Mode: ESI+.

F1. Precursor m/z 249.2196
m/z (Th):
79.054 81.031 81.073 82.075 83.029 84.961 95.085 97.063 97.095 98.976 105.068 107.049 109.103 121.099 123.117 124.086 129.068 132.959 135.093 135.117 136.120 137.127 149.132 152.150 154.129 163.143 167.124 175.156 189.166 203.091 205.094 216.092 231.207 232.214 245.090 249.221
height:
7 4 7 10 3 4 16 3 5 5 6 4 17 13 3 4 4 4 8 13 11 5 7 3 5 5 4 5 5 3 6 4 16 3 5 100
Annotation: Composition C17H29O+; not identified further. A better scan would help confirm this. Retention 5.1 min.

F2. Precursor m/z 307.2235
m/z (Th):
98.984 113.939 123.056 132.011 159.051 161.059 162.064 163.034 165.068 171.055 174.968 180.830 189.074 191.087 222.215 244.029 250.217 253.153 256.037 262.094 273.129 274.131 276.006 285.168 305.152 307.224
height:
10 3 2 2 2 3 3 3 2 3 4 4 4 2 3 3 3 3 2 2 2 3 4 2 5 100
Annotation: Composition C17H32NaO3+; not identified further. Another ion of the same compound would help confirm this. Retention 5.1 min.

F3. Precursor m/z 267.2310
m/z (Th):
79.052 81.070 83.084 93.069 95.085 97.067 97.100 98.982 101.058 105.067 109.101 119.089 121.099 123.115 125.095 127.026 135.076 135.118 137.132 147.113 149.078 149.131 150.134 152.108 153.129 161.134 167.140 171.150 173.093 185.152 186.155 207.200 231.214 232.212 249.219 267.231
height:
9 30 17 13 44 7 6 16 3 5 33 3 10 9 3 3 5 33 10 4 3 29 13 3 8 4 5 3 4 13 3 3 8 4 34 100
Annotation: Best ion formula, uncertain: C17H31O2+. A better scan would help confirm this. Retention 5.2 min.

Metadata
Organism or sample type: Homo sapiens
Instrument: maXis
Study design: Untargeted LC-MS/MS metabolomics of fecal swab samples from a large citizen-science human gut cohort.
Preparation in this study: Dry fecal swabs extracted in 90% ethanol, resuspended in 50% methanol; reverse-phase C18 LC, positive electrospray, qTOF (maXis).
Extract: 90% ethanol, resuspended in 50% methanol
Material: feces
Title: AmericanGut3K dataset
Tags: Fecal
MassIVE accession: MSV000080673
